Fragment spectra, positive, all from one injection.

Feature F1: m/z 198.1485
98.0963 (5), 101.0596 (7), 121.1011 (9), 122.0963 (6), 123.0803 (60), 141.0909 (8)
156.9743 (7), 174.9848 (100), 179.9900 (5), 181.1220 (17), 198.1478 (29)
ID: The ion is C11H20NO2+. Retention time: 13.2 min.

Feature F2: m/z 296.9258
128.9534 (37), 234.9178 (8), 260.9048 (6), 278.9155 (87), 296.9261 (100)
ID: Reads as inorganic or metal-containing ion. Retention time: 13.8 min.

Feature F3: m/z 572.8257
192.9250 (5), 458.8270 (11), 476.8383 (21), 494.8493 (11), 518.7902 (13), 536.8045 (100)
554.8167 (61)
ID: Reads as inorganic or metal-containing ion. Retention time: 14.4 min.

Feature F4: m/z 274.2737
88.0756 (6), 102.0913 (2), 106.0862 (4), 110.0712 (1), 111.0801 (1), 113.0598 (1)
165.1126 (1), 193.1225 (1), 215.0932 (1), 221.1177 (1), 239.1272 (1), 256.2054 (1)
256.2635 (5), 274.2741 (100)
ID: Tentatively Lauryldiethanolamine, CCCCCCCCCCCCN(CCO)CCO or a related isomer (C16H35NO2, [M+H]+). Retention time: 12.3 min.
Peaks: 274.2741 C16H36NO2+ precursor; 256.2635 C16H34NO+ (loss of H2O); 111.0801 C7H11O+ (loss of C9H25NO); 106.0862 C4H12NO2+ (loss of C12H24); 102.0913 C5H12NO+ (loss of C11H24O); 88.0756 C4H10NO+ (loss of C12H26O)
Chance of each structure: Lauryldiethanolamine, CCCCCCCCCCCCN(CCO)CCO as [M+H]+, p=0.43; Palmitic acid, CCCCCCCCCCCCCCCC(=O)O as [M+NH4]+, p=0.42; other, p=0.15

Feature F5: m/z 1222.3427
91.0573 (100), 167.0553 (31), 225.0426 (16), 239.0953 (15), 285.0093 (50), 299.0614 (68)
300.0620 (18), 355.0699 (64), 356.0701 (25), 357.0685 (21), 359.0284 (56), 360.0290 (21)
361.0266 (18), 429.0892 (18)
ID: Reads as siloxane background ion. Retention time: 13.0 min.

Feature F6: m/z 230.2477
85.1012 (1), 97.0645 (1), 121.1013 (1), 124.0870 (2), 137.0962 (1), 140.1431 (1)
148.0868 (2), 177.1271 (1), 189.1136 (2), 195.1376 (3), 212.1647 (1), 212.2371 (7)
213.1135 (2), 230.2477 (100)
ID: Ion C14H32NO+, likely [M+H]+ of C14H31NO; structure open. Retention time: 12.8 min.

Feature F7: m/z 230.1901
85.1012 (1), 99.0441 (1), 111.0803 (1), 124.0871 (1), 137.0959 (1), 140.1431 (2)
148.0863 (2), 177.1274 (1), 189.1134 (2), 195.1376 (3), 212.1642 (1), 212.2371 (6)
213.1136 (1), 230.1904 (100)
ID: Low-mass fragments fit 85.1012 C6H13+. Retention time: 12.6 min.

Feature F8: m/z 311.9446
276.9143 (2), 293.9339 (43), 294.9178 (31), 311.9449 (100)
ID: Reads as inorganic or metal-containing ion. Retention time: 13.9 min.

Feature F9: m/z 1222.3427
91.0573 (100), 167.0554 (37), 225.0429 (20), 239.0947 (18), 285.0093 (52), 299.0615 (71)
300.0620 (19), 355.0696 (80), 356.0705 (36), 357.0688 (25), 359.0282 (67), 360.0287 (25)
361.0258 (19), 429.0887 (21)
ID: Reads as siloxane background ion. Retention time: 12.5 min.

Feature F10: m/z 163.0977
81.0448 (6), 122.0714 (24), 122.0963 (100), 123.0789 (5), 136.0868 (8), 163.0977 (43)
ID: Tentative composition C8H11N4+. Some main peaks are unassigned, so the spectrum may be mixed. Retention time: 12.4 min.

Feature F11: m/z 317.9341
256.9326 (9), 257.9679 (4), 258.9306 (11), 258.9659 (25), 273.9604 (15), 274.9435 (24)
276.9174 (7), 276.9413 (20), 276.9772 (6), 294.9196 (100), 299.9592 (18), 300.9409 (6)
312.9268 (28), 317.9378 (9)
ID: Reads as inorganic or metal-containing ion. Retention time: 13.2 min.

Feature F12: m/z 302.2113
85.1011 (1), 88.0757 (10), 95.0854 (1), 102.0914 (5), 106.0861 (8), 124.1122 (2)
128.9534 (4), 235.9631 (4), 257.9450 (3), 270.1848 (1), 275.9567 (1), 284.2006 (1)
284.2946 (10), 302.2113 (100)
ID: Mass differences fit H2O to 284.2006, CH4O to 270.1848. Low-mass fragments fit 124.1122 C8H14N+, 106.0861 C4H12NO2+, 102.0914 C5H12NO+, 95.0854 C7H11+, 88.0757 C4H10NO+, 85.1011 C6H13+. Retention time: 13.1 min.

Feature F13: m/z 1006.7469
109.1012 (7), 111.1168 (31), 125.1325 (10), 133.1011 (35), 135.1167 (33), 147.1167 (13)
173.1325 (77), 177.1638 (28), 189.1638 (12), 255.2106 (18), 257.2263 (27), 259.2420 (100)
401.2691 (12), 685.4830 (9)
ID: Low-mass fragments fit 173.1325 C13H17+, 147.1167 C11H15+, 135.1167 C10H15+, 133.1011 C10H13+, 125.1325 C9H17+, 111.1168 C8H15+, 109.1012 C8H13+. Retention time: 13.0 min.

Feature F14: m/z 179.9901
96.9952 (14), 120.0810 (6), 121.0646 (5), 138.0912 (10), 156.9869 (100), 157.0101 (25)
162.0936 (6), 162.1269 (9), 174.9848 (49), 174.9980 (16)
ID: Probably not a sample metabolite as such: calcium adduct ion, CaC5H6N3S+. Retention time: 14.2 min.

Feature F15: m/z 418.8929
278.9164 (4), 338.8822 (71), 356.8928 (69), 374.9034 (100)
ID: Reads as inorganic or metal-containing ion. Retention time: 13.9 min.

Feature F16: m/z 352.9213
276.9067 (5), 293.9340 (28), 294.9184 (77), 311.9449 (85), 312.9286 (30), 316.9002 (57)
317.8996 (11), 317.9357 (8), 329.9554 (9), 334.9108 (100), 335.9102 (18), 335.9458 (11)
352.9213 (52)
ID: Reads as inorganic or metal-containing ion. Retention time: 13.9 min.

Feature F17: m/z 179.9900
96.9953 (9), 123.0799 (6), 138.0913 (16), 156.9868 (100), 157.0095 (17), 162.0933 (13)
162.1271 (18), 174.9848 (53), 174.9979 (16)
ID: Probably not a sample metabolite as such: calcium adduct ion, CaC5H6N3S+. Retention time: 13.4 min.

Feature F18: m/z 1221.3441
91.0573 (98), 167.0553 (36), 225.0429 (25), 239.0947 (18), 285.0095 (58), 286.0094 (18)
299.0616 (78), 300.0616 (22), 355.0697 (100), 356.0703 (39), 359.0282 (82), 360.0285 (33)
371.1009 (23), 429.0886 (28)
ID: Reads as siloxane background ion. Retention time: 12.8 min.

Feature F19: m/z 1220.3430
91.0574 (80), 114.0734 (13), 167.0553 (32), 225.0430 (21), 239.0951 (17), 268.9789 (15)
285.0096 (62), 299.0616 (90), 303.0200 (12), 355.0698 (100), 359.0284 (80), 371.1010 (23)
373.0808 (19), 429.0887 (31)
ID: Reads as siloxane background ion. Retention time: 12.9 min.

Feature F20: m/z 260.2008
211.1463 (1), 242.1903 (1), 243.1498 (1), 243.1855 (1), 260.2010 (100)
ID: Ion C17H26NO+, likely [M+H]+ of C17H25NO; structure open. Retention time: 13.1 min.

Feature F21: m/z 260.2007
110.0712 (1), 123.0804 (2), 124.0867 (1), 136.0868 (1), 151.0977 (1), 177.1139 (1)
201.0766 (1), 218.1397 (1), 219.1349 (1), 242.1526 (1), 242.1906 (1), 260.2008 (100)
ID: Ion C17H26NO+, likely [M+H]+ of C17H25NO; structure open. Retention time: 12.7 min.

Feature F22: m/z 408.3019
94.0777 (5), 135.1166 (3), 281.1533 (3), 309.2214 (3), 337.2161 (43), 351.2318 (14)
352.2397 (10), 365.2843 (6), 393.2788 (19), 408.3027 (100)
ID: Mass differences fit C4H8 to 352.2397. Low-mass fragments fit 135.1166 C10H15+. Retention time: 12.6 min.

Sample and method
Source given for the study: environmental samples
MS platform: Q Exactive
Extract: solid phase extraction (PPL), methanol
Material: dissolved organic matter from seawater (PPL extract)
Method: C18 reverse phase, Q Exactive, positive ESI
Data set: Lab ETNP 2017 and 2018
